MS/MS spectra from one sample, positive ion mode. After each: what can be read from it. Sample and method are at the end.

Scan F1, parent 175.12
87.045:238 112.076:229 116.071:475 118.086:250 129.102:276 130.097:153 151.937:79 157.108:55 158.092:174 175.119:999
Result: By mass alone: 158.092 C6H12N3O2+, 157.108 C6H13N4O+, 130.097 C5H12N3O+, 118.086 C5H12NO2+, 116.071 C5H10NO2+. tR 0.9 min.

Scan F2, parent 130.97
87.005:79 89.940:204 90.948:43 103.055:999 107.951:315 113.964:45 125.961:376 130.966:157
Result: Likely inorganic or metal-containing ion. Confidence 0.80. tR 1.0 min.

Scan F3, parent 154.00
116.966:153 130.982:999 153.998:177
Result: Likely inorganic or metal-containing ion. Confidence 0.80. tR 1.0 min.

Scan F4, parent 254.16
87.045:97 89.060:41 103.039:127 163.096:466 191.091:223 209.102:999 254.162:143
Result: No annotation. tR 1.1 min.

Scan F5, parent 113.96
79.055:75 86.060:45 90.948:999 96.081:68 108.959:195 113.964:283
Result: Not annotated. tR 0.9 min.

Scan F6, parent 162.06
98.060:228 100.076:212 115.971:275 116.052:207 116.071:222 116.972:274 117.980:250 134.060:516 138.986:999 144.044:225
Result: By mass alone: 116.071 C5H10NO2+, 100.076 C5H10NO+, 98.060 C5H8NO+. tR 0.9 min.

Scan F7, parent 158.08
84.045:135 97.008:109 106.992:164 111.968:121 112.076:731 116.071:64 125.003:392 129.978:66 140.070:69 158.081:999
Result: By mass alone: 116.071 C5H10NO2+, 112.076 C6H10NO+, 84.045 C4H6NO+. Commonly read as 84.045 (glutamate or glutamine fragment), though other structures fit. tR 0.9 min.

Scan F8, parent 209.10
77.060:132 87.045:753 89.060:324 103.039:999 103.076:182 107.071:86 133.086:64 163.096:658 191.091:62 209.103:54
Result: Unknown. tR 1.0 min.

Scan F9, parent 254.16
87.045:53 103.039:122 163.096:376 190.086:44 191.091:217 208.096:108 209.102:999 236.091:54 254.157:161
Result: Unassigned. tR 1.0 min.

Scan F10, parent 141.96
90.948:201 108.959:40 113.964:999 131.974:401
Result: Likely inorganic or metal-containing ion. Confidence 0.80. tR 1.0 min.

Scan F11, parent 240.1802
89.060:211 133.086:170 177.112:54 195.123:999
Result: Not annotated. tR 1.0 min.

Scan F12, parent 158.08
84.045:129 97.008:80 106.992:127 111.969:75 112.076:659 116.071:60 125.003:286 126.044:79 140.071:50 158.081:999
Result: By mass alone: 116.071 C5H10NO2+, 112.076 C6H10NO+, 84.045 C4H6NO+. Commonly read as 84.045 (glutamate or glutamine fragment), though other structures fit. tR 1.0 min.

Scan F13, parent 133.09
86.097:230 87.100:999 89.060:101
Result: Not annotated. tR 1.0 min.

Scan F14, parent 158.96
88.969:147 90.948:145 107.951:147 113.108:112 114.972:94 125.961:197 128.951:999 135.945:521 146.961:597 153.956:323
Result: Likely inorganic or metal-containing ion. Confidence 0.80. tR 1.0 min.

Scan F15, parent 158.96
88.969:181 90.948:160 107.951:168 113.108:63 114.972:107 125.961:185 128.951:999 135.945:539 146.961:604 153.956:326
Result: Likely inorganic or metal-containing ion. Confidence 0.80. tR 1.1 min.

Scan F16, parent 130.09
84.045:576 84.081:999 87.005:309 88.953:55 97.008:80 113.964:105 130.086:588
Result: Unknown. tR 0.9 min.

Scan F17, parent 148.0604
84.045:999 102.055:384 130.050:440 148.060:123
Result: By mass alone: 130.050 C5H8NO3+, 102.055 C4H8NO2+, 84.045 C4H6NO+. Commonly read as 84.045 (glutamate or glutamine fragment), though other structures fit. tR 1.1 min.

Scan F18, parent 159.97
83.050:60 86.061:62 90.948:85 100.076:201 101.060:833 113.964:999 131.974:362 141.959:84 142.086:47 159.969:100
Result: Likely inorganic or metal-containing ion. Confidence 0.80. tR 0.9 min.

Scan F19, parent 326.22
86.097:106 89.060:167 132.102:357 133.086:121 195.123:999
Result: By mass alone: 132.102 C6H14NO2+, 89.060 C4H9O2+, 86.097 C5H12N+. Commonly read as 89.060 (polyethylene glycol unit), though other structures fit. tR 1.0 min.

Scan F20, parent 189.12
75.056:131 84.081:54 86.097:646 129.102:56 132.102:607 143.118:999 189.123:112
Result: Not annotated. tR 1.1 min.

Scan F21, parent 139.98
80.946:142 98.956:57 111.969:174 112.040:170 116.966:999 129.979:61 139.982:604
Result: Likely inorganic or metal-containing ion. Confidence 0.80. tR 1.1 min.

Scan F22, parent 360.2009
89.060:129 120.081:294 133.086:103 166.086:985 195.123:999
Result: By mass alone: 120.081 C8H10N+, 89.060 C4H9O2+. Commonly read as 120.081 (phenylalanine immonium), though other structures fit. tR 0.9 min.

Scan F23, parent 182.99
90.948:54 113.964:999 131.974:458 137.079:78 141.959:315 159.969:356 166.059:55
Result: Likely inorganic or metal-containing ion. Confidence 0.80. tR 1.0 min.

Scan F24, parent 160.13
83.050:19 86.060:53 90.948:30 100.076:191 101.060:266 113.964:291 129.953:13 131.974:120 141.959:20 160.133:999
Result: Not annotated. tR 1.0 min.

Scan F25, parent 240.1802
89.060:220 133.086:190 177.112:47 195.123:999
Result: Not annotated. tR 1.0 min.

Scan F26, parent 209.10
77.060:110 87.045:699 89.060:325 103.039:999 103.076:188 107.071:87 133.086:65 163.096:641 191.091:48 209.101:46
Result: Unknown. tR 0.9 min.

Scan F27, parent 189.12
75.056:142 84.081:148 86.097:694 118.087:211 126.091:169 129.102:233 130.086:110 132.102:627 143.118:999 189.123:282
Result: Not annotated. tR 1.0 min.

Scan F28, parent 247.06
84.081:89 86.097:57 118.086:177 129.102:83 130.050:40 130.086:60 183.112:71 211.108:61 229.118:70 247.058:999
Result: By mass alone: 130.050 C5H8NO3+, 118.086 C5H12NO2+, 86.097 C5H12N+, 84.081 C5H10N+. Commonly read as 86.097 (leucine or isoleucine immonium), 84.081 (lysine or pipecolate immonium), though other structures fit. tR 1.0 min.

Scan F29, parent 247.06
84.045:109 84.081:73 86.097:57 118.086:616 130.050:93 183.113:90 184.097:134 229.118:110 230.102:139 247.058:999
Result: By mass alone: 130.050 C5H8NO3+, 118.086 C5H12NO2+, 86.097 C5H12N+, 84.081 C5H10N+, 84.045 C4H6NO+. Commonly read as 84.045 (glutamate or glutamine fragment), though other structures fit. tR 0.9 min.

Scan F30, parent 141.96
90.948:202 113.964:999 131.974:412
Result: Likely inorganic or metal-containing ion. Confidence 0.80. tR 0.9 min.

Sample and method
Species: Homo sapiens
Acquired on: Q Exactive
Material: feces
Method: Q Exactive
Dataset: AMG SeedGrant
Repository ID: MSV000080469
